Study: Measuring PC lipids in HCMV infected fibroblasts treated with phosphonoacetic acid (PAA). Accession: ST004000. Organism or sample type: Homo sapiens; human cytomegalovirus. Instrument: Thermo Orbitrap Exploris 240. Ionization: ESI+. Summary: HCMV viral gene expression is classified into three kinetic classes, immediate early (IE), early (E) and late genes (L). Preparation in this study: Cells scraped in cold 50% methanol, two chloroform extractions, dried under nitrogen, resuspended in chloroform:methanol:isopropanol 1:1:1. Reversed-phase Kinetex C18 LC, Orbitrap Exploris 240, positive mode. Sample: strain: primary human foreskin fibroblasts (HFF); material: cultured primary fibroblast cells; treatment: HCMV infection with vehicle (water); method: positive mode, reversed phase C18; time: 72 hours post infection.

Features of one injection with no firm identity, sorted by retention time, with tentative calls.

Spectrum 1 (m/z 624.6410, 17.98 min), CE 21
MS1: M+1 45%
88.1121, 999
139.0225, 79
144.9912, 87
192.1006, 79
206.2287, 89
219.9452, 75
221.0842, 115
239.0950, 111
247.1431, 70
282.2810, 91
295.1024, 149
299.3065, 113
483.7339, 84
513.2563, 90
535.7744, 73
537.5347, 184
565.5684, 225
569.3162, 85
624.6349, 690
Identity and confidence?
Neutral losses: C3H9N to 565.5684.

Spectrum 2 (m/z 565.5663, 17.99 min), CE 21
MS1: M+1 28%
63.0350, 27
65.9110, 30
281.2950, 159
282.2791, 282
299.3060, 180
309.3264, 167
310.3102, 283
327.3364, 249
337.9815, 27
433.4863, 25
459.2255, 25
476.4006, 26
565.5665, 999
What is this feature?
[M+H]+ of C36H72N2O2; probably N-[2-(hexadecanoylamino)ethyl]octadecanamide, CCCCCCCCCCCCCCCCCC(=O)NCCNC(=O)CCCCCCCCCCCCCCC or a near isomer.
Chance of each structure for C36H72N2O2 [M+H]+: 0.72 N-[2-(hexadecanoylamino)ethyl]octadecanamide, CCCCCCCCCCCCCCCCCC(=O)NCCNC(=O)CCCCCCCCCCCCCCC | 0.28 not listed
Assigned peaks: 281.2950 = C18H37N2+ | 282.2791 = C18H36NO+ | 299.3060 = C18H39N2O+ | 309.3264 = C20H41N2+ | 310.3102 = C20H40NO+ | 327.3364 = C20H43N2O+ | 565.5665 = C36H73N2O2+ precursor

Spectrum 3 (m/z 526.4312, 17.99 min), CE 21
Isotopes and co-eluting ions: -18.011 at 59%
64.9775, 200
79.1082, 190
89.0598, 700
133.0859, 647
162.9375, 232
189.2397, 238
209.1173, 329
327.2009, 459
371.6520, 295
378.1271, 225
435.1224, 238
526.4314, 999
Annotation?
Likely formula C27H56O8 ([M+NH4]+, ion C27H60NO8+). A better scan would help confirm this.
Chance of each structure for C27H56O8 [M+NH4]+: 0.06 CCCCCCCCCCCC(C)OCCOCCOCCOCCOCCOCCOCCO (in silico) | 0.05 CCCCCCCCCCCCCOCCOCCOCCOCCOCCOCCOCCO | 0.89 not listed
Assigned peaks: 209.1173 = C12H17O3+ | 327.2009 = C14H31O8+ | 526.4314 = C27H60NO8+ precursor

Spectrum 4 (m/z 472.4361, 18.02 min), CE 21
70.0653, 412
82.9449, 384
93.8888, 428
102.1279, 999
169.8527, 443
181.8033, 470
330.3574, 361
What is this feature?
Best ion formula, uncertain: C28H58NO4+. A better scan would help confirm this.

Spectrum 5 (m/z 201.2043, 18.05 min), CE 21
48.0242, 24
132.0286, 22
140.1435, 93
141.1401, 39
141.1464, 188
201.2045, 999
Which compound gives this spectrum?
Ion formula C12H26NO+; adduct and structure open. The selected precursor is its M+1 isotope peak.

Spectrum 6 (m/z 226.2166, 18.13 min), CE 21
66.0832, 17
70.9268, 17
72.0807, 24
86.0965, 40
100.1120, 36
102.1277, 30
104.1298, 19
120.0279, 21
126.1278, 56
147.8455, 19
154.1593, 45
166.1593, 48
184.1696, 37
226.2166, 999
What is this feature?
Best ion formula, uncertain: C14H28NO+.
Assigned peaks: 72.0807 = C4H10N+ | 86.0965 = C5H12N+ | 100.1120 = C6H14N+ | 102.1277 = C6H16N+ | 126.1278 = C8H16N+ | 154.1593 = C10H20N+ loss of C4H8O | 166.1593 = C11H20N+ loss of C3H8O | 184.1696 = C11H22NO+ loss of C3H6 | 226.2166 = C14H28NO+ precursor

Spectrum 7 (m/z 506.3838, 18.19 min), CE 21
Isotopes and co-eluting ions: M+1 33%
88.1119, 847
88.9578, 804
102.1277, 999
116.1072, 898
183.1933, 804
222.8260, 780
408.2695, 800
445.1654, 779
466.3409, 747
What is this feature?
Ion formula C30H52NO5+; adduct and structure open. Much of the strong signal is not assigned to this ion.

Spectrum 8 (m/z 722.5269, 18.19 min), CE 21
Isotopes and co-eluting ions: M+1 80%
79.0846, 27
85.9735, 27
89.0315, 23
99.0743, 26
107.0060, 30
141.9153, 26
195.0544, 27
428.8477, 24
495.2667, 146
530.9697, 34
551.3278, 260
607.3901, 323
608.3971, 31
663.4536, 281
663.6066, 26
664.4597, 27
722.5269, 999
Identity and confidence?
Tentative formulas, best first: C45H73NO4P+ (score 0.28, explains 59%). Neutral losses: C3H9N to 663.4536.

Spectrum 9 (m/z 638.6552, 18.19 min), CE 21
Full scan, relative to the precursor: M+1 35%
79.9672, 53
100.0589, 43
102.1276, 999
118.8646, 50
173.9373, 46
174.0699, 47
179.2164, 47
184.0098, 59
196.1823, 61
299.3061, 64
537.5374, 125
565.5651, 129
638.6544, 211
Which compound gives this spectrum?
Tentative formulas, best first: C40H84N3O2+ (score 0.18, explains 49%).

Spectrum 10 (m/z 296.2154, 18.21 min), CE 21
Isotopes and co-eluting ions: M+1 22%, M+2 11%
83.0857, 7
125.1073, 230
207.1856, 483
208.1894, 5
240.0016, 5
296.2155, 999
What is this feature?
Tentative formulas, best first: C16H30N3S+ (score 0.87, explains 90%). Top candidate: [M+H]+ of C16H29N3S. If C16H30N3S+: main product ions: 207.1856 C13H23N2+, 125.1073 C7H13N2+.

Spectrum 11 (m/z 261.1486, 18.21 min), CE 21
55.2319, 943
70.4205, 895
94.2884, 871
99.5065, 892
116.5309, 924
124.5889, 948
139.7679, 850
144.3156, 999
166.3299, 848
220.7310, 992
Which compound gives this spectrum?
Ion formula C16H21O3+; adduct and structure open. Another ion of the same compound would help confirm this. Much of the strong signal is not assigned to this ion.

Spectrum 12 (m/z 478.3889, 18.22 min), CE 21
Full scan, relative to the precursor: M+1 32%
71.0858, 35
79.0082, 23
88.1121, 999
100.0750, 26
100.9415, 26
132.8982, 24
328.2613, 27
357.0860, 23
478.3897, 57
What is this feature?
Best ion formula, uncertain: C29H52NO4+. Class: Steroids and steroid derivatives.
Assigned peaks: 88.1121 = C5H14N+ | 478.3897 = C29H52NO4+ precursor

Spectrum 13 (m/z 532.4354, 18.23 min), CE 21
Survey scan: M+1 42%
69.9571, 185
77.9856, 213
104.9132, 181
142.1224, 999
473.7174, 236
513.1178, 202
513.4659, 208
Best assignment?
Tentative formulas, best first: C33H58NO4+ (score 0.21, explains 27%).

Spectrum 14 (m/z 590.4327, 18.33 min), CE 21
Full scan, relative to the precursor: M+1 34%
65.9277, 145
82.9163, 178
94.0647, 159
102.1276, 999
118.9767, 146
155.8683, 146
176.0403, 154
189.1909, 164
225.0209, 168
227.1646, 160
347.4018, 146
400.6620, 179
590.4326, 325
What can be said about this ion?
Tentative formulas, best first: C35H61NO4P+ (score 0.26, explains 48%).

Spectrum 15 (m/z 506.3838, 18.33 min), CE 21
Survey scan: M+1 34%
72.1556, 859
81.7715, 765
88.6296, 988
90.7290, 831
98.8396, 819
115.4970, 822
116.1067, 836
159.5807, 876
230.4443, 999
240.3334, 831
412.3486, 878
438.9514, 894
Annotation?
Best ion formula, uncertain: C30H52NO5+. Much of the strong signal is not assigned to this ion.

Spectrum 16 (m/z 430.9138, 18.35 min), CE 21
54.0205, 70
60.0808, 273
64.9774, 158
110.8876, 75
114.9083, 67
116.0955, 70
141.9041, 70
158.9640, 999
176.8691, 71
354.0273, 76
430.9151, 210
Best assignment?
Likely inorganic or metal-containing ion. A better scan would help confirm this.
